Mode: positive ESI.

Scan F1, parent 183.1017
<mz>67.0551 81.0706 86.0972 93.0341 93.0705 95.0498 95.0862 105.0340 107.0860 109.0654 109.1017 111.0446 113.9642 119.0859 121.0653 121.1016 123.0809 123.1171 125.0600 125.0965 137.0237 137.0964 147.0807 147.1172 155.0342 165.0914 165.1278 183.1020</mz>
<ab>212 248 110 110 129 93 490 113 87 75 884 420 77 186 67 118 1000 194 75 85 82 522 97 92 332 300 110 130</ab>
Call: Losses from the precursor: H2O to 165.0914, CH2O2 to 137.0964, C2H4O2 to 123.0809, C2H2O3 to 109.1017. Low-mass fragments fit 123.1171 C9H15+, 121.1016 C9H13+, 121.0653 C8H9O+, 119.0859 C9H11+, 111.0446 C6H7O2+, 109.1017 C8H13+, 109.0654 C7H9O+, 107.0860 C8H11+, 95.0862 C7H11+, 95.0498 C6H7O+, 93.0705 C7H9+, 93.0341 C6H5O+, 81.0706 C6H9+, 67.0551 C5H7+. RT 11.6 min.

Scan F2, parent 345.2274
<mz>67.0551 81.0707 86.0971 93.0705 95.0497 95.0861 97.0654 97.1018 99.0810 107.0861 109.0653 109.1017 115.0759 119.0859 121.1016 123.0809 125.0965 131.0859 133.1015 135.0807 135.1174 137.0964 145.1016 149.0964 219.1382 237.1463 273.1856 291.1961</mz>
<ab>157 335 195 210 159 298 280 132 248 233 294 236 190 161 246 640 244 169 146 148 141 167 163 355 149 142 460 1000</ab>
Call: Losses from the precursor: 3 H2O to 291.1961. Low-mass fragments fit 145.1016 C11H13+, 135.1174 C10H15+, 133.1015 C10H13+, 131.0859 C10H11+, 125.0965 C8H13O+, 123.0809 C8H11O+, 121.1016 C9H13+, 119.0859 C9H11+, 115.0759 C6H11O2+, 109.1017 C8H13+, 109.0653 C7H9O+, 107.0861 C8H11+, 99.0810 C6H11O+, 97.1018 C7H13+, 97.0654 C6H9O+, 95.0861 C7H11+, 95.0497 C6H7O+, 93.0705 C7H9+, 86.0971 C5H12N+, 81.0707 C6H9+, 67.0551 C5H7+. Often a marker: 86.0971 (leucine or isoleucine immonium); isomers are possible. RT 11.6 min.

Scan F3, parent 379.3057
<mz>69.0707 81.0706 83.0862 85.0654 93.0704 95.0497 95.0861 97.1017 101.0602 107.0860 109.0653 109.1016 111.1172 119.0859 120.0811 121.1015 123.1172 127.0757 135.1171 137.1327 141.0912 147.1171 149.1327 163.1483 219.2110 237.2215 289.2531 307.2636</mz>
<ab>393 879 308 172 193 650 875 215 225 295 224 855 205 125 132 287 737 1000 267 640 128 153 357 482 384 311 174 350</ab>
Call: Tentative formulas, best first: C20H43O6+, score 0.66. The first would be C20H42O6 as [M+H]+. If C20H43O6+: assigned ions: 307.2636 C20H35O2+, 289.2531 C20H33O+, 163.1483 C12H19+, 149.1327 C11H17+, 147.1171 C11H15+, 141.0912 C8H13O2+, 137.1327 C10H17+, 135.1171 C10H15+, 127.0757 C7H11O2+, 123.1172 C9H15+, 121.1015 C9H13+, 119.0859 C9H11+, 111.1172 C8H15+, 109.1016 C8H13+, 109.0653 C7H9O+, 107.0860 C8H11+, 101.0602 C5H9O2+, 97.1017 C7H13+, 95.0861 C7H11+, 95.0497 C6H7O+, 93.0704 C7H9+, 85.0654 C5H9O+, 83.0862 C6H11+, 81.0706 C6H9+, 69.0707 C5H9+. RT 11.6 min.

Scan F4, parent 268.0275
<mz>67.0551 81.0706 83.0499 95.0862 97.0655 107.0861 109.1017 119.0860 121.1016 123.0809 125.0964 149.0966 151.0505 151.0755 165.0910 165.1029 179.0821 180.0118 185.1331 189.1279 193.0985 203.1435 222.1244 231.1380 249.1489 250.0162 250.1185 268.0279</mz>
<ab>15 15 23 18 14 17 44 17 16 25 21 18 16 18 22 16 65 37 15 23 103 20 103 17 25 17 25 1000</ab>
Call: Low-mass fragments fit 83.0499 C5H7O+, 67.0551 C5H7+. RT 11.6 min.

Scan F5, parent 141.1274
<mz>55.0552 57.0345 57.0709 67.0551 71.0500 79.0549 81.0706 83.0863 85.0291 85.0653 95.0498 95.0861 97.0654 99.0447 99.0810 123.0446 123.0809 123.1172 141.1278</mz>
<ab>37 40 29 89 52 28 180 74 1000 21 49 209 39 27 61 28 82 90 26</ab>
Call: Likely formula C9H16O ([M+H]+, ion C9H17O+). Some main peaks are unassigned, so the spectrum may be mixed. RT 11.5 min.

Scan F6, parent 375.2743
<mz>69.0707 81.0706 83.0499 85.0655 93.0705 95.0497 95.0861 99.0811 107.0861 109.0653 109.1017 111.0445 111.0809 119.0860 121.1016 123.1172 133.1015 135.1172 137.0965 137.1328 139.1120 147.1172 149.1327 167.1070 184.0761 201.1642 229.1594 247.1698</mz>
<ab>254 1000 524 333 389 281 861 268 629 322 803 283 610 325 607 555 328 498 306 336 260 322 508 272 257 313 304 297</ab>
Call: Likely formula C20H38O6 ([M+H]+, ion C20H39O6+). Estimated probability 0.82. RT 11.6 min.
Annotated peaks: 69.0707 C5H9+; 81.0706 C6H9+; 83.0499 C5H7O+; 85.0655 C5H9O+; 93.0705 C7H9+; 95.0497 C6H7O+; 95.0861 C7H11+; 99.0811 C6H11O+; 107.0861 C8H11+; 109.0653 C7H9O+; 109.1017 C8H13+; 111.0445 C6H7O2+; 111.0809 C7H11O+; 119.0860 C9H11+; 121.1016 C9H13+; 123.1172 C9H15+; 133.1015 C10H13+; 135.1172 C10H15+; 137.0965 C9H13O+; 137.1328 C10H17+; 139.1120 C9H15O+; 147.1172 C11H15+; 149.1327 C11H17+; 167.1070 C10H15O2+; 201.1642 C15H21+ loss of C5H18O6

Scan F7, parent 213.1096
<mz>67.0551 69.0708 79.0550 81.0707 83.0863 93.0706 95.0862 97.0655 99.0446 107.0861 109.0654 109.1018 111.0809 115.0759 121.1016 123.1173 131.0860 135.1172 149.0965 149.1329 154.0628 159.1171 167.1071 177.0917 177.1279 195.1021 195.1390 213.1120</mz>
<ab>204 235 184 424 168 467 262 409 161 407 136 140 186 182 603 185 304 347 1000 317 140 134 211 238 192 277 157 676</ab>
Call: Low-mass fragments fit 115.0759 C6H11O2+, 83.0863 C6H11+, 69.0708 C5H9+. RT 11.6 min.

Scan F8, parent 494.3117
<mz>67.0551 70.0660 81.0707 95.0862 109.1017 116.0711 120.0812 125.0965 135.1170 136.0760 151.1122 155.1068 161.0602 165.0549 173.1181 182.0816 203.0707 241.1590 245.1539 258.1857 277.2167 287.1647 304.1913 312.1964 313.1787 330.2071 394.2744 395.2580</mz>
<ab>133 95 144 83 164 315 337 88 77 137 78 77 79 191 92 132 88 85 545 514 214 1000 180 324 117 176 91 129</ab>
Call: Likely formula C27H43NO7 ([M+H]+, ion C27H44NO7+). Estimated probability 0.86. RT 11.6 min.
Annotated peaks: 67.0551 C5H7+; 70.0660 C4H8N+; 81.0707 C6H9+; 95.0862 C7H11+; 109.1017 C8H13+; 116.0711 C5H10NO2+; 120.0812 C8H10N+; 125.0965 C8H13O+; 135.1170 C10H15+; 136.0760 C8H10NO+; 151.1122 C10H15O+; 155.1068 C9H15O2+; 161.0602 C10H9O2+; 165.0549 C9H9O3+; 173.1181 C9H17O3+; 182.0816 C9H12NO3+; 203.0707 C12H11O3+; 241.1590 C17H21O+; 245.1539 C16H21O2+; 258.1857 C17H24NO+; 277.2167 C18H29O2+; 287.1647 C18H23O3+; 304.1913 C18H26NO3+ loss of C9H18O4; 330.2071 C20H28NO3+ loss of C7H16O4; 394.2744 C26H36NO2+ loss of CH8O5; 395.2580 C26H35O3+ loss of CH9NO4

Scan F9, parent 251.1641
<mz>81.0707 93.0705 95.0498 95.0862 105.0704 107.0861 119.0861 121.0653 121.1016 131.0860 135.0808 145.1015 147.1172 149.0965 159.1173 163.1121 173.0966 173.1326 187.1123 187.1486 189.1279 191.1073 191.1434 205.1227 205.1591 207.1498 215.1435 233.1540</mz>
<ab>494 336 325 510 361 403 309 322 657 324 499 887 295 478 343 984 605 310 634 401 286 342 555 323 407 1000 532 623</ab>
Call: The ion is C15H23O3+. Estimated probability 1.00. RT 11.5 min.
Annotated peaks: 81.0707 C6H9+ loss of C9H14O3; 93.0705 C7H9+ loss of C8H14O3; 95.0498 C6H7O+ loss of C9H16O2; 95.0862 C7H11+ loss of C8H12O3; 105.0704 C8H9+ loss of C7H14O3; 107.0861 C8H11+ loss of C7H12O3; 119.0861 C9H11+ loss of C6H12O3; 121.0653 C8H9O+ loss of C7H14O2; 121.1016 C9H13+ loss of C6H10O3; 131.0860 C10H11+ loss of C5H12O3; 135.0808 C9H11O+ loss of C6H12O2; 145.1015 C11H13+ loss of C4H10O3; 147.1172 C11H15+ loss of C4H8O3; 149.0965 C10H13O+ loss of C5H10O2; 159.1173 C12H15+ loss of C3H8O3; 163.1121 C11H15O+ loss of C4H8O2; 173.0966 C12H13O+ loss of C3H10O2; 173.1326 C13H17+ loss of C2H6O3; 187.1123 C13H15O+ loss of C2H8O2; 187.1486 C14H19+ loss of CH2O2 + H2O; 189.1279 C13H17O+ loss of C2H6O2; 191.1073 C12H15O2+ loss of C3H8O; 191.1434 C13H19O+ loss of C2H4O2; 205.1227 C13H17O2+ loss of C2H6O; 205.1591 C14H21O+ loss of CH2O2; 215.1435 C15H19O+ loss of 2 H2O; 233.1540 C15H21O2+ loss of H2O

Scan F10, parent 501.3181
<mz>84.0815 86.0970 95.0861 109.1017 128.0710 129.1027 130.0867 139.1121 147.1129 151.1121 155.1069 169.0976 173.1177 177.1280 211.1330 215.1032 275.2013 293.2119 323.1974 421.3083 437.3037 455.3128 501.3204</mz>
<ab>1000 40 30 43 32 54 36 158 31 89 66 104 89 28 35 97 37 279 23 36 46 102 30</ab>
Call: Best ion formula, uncertain: C25H45N2O8+. Another ion of the same compound would help confirm this. Estimated probability 0.89. RT 11.5 min.
Annotated peaks: 84.0815 C5H10N+; 109.1017 C8H13+; 129.1027 C6H13N2O+; 139.1121 C9H15O+; 151.1121 C10H15O+; 155.1069 C9H15O2+; 169.0976 C8H13N2O2+; 173.1177 C9H17O3+; 215.1032 C9H15N2O4+; 293.2119 C18H29O3+; 437.3037 C24H41N2O5+ loss of CH2O2 + H2O; 455.3128 C24H43N2O6+ loss of CH2O2; 501.3204 precursor

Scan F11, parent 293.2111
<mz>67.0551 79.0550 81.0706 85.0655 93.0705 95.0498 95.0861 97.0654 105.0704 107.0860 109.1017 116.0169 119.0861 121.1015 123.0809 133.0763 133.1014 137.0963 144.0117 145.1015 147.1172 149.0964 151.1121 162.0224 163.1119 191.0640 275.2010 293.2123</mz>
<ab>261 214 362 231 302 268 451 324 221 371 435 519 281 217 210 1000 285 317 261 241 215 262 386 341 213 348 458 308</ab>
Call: Best ion formula, uncertain: C18H29O3+. Estimated probability 0.78. RT 11.5 min.
Annotated peaks: 67.0551 C5H7+; 79.0550 C6H7+; 81.0706 C6H9+; 85.0655 C5H9O+; 93.0705 C7H9+; 95.0498 C6H7O+ loss of C12H22O2; 95.0861 C7H11+ loss of C11H18O3; 97.0654 C6H9O+ loss of C12H20O2; 105.0704 C8H9+ loss of C10H20O3; 107.0860 C8H11+ loss of C10H18O3; 109.1017 C8H13+ loss of C10H16O3; 119.0861 C9H11+ loss of C9H18O3; 121.1015 C9H13+ loss of C9H16O3; 123.0809 C8H11O+ loss of C10H18O2; 133.1014 C10H13+ loss of C8H16O3; 137.0963 C9H13O+ loss of C9H16O2; 145.1015 C11H13+ loss of C7H16O3; 147.1172 C11H15+ loss of C7H14O3; 149.0964 C10H13O+ loss of C8H16O2; 151.1121 C10H15O+ loss of C8H14O2; 163.1119 C11H15O+ loss of C7H14O2; 275.2010 C18H27O2+ loss of H2O; 293.2123 precursor

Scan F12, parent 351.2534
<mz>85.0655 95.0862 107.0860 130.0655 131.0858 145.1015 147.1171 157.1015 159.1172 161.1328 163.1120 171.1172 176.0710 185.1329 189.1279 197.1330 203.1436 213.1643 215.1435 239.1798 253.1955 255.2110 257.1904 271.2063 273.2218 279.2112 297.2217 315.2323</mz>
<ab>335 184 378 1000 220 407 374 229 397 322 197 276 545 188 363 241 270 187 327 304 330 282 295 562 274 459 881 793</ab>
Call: Likely formula C21H34O4 ([M+H]+, ion C21H35O4+). Estimated probability 0.99. RT 11.6 min.
Annotated peaks: 85.0655 C5H9O+; 95.0862 C7H11+; 107.0860 C8H11+; 131.0858 C10H11+; 145.1015 C11H13+; 147.1171 C11H15+; 157.1015 C12H13+ loss of C9H22O4; 159.1172 C12H15+ loss of C9H20O4; 161.1328 C12H17+ loss of C9H18O4; 163.1120 C11H15O+ loss of C10H20O3; 171.1172 C13H15+ loss of C8H20O4; 185.1329 C14H17+ loss of C7H18O4; 189.1279 C13H17O+ loss of C8H18O3; 203.1436 C14H19O+ loss of C7H16O3; 239.1798 C18H23+ loss of C3H12O4; 253.1955 C19H25+ loss of C2H10O4; 255.2110 C19H27+ loss of C2H8O4; 257.1904 C18H25O+ loss of C3H10O3; 271.2063 C19H27O+ loss of C2H8O3; 273.2218 C19H29O+ loss of C2H6O3; 279.2112 C21H27+ loss of H8O4; 297.2217 C21H29O+ loss of 3 H2O; 315.2323 C21H31O2+ loss of 2 H2O

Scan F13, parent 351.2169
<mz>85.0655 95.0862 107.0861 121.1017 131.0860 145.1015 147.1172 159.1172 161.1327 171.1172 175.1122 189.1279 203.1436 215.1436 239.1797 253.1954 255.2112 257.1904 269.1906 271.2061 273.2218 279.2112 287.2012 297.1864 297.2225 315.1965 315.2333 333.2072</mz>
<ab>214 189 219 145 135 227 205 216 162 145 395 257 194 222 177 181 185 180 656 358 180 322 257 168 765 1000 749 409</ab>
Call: Likely formula C20H30O5 ([M+H]+, ion C20H31O5+). Estimated probability 0.79. RT 11.6 min.
Annotated peaks: 85.0655 C5H9O+; 95.0862 C7H11+; 107.0861 C8H11+; 121.1017 C9H13+; 131.0860 C10H11+; 145.1015 C11H13+; 147.1172 C11H15+; 159.1172 C12H15+ loss of C8H16O5; 161.1327 C12H17+ loss of C8H14O5; 171.1172 C13H15+ loss of C7H16O5; 175.1122 C12H15O+ loss of C8H16O4; 189.1279 C13H17O+ loss of C7H14O4; 203.1436 C14H19O+ loss of C6H12O4; 215.1436 C15H19O+ loss of C5H12O4; 239.1797 C18H23+ loss of C2H8O5; 253.1954 C19H25+ loss of CH6O5; 255.2112 C19H27+ loss of CH4O5; 257.1904 C18H25O+ loss of C2H6O4; 269.1906 C19H25O+ loss of CH6O4; 271.2061 C19H27O+ loss of CH4O4; 273.2218 C19H29O+ loss of CH2O4; 287.2012 C19H27O2+ loss of CH2O2 + H2O; 297.1864 C20H25O2+ loss of 3 H2O; 315.1965 C20H27O3+ loss of 2 H2O; 333.2072 C20H29O4+ loss of H2O

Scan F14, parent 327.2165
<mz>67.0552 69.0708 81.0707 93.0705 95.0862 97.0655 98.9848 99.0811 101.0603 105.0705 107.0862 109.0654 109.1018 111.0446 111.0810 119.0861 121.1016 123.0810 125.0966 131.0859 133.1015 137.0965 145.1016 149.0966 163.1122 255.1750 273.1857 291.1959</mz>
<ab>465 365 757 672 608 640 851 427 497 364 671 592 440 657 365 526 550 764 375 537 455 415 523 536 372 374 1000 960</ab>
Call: Likely formula C18H30O5 ([M+H]+, ion C18H31O5+). Estimated probability 0.87. RT 11.5 min.
Annotated peaks: 67.0552 C5H7+; 69.0708 C5H9+; 81.0707 C6H9+; 93.0705 C7H9+; 95.0862 C7H11+; 97.0655 C6H9O+; 99.0811 C6H11O+; 101.0603 C5H9O2+; 105.0705 C8H9+; 107.0862 C8H11+; 109.0654 C7H9O+; 109.1018 C8H13+; 111.0446 C6H7O2+; 111.0810 C7H11O+; 119.0861 C9H11+; 121.1016 C9H13+; 123.0810 C8H11O+; 125.0966 C8H13O+; 131.0859 C10H11+ loss of C8H20O5; 133.1015 C10H13+ loss of C8H18O5; 137.0965 C9H13O+ loss of C9H18O4; 145.1016 C11H13+ loss of C7H18O5; 149.0966 C10H13O+ loss of C8H18O4; 163.1122 C11H15O+ loss of C7H16O4; 255.1750 C18H23O+ loss of H8O4; 273.1857 C18H25O2+ loss of 3 H2O; 291.1959 C18H27O3+ loss of 2 H2O

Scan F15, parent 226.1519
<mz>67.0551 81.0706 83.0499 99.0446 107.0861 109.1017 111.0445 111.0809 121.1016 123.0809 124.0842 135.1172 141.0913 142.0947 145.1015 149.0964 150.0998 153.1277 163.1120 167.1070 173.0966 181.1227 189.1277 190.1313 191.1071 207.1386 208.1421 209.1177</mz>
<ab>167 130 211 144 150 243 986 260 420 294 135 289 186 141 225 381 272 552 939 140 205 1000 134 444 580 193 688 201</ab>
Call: Likely formula C13H20O3 ([M+H]+, ion C13H21O3+). The selected precursor is its M+1 isotope peak. Estimated probability 0.74. RT 11.5 min.

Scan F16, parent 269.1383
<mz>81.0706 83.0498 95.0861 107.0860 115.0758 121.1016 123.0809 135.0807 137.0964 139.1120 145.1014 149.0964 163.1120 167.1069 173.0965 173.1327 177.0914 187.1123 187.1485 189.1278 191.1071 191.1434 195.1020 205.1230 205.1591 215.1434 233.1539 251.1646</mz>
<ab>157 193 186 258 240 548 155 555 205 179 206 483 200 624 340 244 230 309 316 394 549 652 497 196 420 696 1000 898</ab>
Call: The ion is C14H21O5+. A better scan would help confirm this. Estimated probability 0.97. RT 11.5 min.
Annotated peaks: 81.0706 C6H9+ loss of C8H12O5; 83.0498 C5H7O+ loss of C9H14O4; 95.0861 C7H11+ loss of C7H10O5; 107.0860 C8H11+ loss of C6H10O5; 115.0758 C6H11O2+ loss of C8H10O3; 121.1016 C9H13+ loss of C5H8O5; 123.0809 C8H11O+ loss of C6H10O4; 135.0807 C9H11O+ loss of C5H10O4; 137.0964 C9H13O+ loss of C5H8O4; 139.1120 C9H15O+ loss of C5H6O4; 145.1014 C11H13+ loss of C3H8O5; 149.0964 C10H13O+ loss of C4H8O4; 163.1120 C11H15O+ loss of C3H6O4; 167.1069 C10H15O2+ loss of C4H6O3; 173.0965 C12H13O+ loss of C2H8O4; 173.1327 C13H17+ loss of CH4O5; 177.0914 C11H13O2+ loss of C3H8O3; 187.1123 C13H15O+ loss of CH6O4; 189.1278 C13H17O+ loss of CH4O4; 191.1071 C12H15O2+ loss of C2H6O3; 191.1434 C13H19O+ loss of CH2O4; 195.1020 C11H15O3+ loss of C3H6O2; 205.1230 C13H17O2+ loss of CH2O2 + H2O

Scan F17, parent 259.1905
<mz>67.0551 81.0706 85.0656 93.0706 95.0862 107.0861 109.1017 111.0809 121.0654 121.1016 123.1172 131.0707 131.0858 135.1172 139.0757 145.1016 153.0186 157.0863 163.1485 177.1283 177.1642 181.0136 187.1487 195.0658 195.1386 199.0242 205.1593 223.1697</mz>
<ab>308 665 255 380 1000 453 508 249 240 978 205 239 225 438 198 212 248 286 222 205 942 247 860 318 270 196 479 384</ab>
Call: Likely formula C14H26O4 ([M+H]+, ion C14H27O4+). Estimated probability 0.86. RT 11.6 min.
Annotated peaks: 67.0551 C5H7+ loss of C9H20O4; 81.0706 C6H9+ loss of C8H18O4; 85.0656 C5H9O+ loss of C9H18O3; 93.0706 C7H9+ loss of C7H18O4; 95.0862 C7H11+ loss of C7H16O4; 107.0861 C8H11+ loss of C6H16O4; 109.1017 C8H13+ loss of C6H14O4; 111.0809 C7H11O+ loss of C7H16O3; 121.0654 C8H9O+ loss of C6H18O3; 121.1016 C9H13+ loss of C5H14O4; 123.1172 C9H15+ loss of C5H12O4; 131.0707 C6H11O3+ loss of C8H16O; 131.0858 C10H11+ loss of C4H16O4; 135.1172 C10H15+ loss of C4H12O4; 139.0757 C8H11O2+ loss of C6H16O2; 145.1016 C11H13+ loss of C3H14O4; 157.0863 C8H13O3+ loss of C6H14O; 163.1485 C12H19+ loss of C2H8O4; 177.1283 C12H17O+ loss of C2H10O3; 177.1642 C13H21+ loss of CH6O4; 187.1487 C14H19+ loss of H8O4; 195.1386 C12H19O2+ loss of C2H8O2; 205.1593 C14H21O+ loss of 3 H2O; 223.1697 C14H23O2+ loss of 2 H2O

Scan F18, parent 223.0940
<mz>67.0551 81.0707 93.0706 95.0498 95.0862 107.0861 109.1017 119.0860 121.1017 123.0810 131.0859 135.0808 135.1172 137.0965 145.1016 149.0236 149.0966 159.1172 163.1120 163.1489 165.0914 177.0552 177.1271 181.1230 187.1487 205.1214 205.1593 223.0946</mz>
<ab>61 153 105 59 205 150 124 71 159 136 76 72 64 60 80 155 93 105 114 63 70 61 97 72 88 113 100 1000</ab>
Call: Low-mass fragments fit 123.0810 C8H11O+, 121.1017 C9H13+, 109.1017 C8H13+, 107.0861 C8H11+, 95.0862 C7H11+, 95.0498 C6H7O+, 93.0706 C7H9+, 81.0707 C6H9+, 67.0551 C5H7+. RT 11.5 min.

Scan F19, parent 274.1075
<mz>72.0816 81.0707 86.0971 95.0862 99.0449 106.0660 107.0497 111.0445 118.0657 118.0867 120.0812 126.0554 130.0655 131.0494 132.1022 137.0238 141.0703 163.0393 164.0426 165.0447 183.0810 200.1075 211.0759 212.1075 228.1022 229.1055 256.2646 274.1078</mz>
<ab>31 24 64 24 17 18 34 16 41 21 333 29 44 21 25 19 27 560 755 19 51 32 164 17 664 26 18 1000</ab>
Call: Likely formula C15H15NO4 ([M+H]+, ion C15H16NO4+). A better scan would help confirm this. Estimated probability 0.85. RT 11.7 min.
Annotated peaks: 72.0816 C4H10N+; 107.0497 C7H7O+ loss of C8H9NO3; 118.0657 C8H8N+ loss of C7H8O4; 120.0812 C8H10N+ loss of C7H6O4; 130.0655 C9H8N+ loss of C6H8O4; 163.0393 C9H7O3+ loss of C6H9NO; 183.0810 C13H11O+ loss of C2H5NO3; 200.1075 C13H14NO+ loss of C2H2O3; 211.0759 C14H11O2+ loss of CH5NO2; 228.1022 C14H14NO2+ loss of CH2O2; 274.1078 precursor

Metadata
Organism or sample type: Mus musculus
Acquired on: Q-Exactive
Study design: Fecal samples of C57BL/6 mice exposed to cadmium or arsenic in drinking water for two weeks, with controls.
Run details: material: feces; time: 2 weeks exposure; strain: C57BL/6; medium: drinking water; method: nanoLC Q-Exactive positive DDA
Data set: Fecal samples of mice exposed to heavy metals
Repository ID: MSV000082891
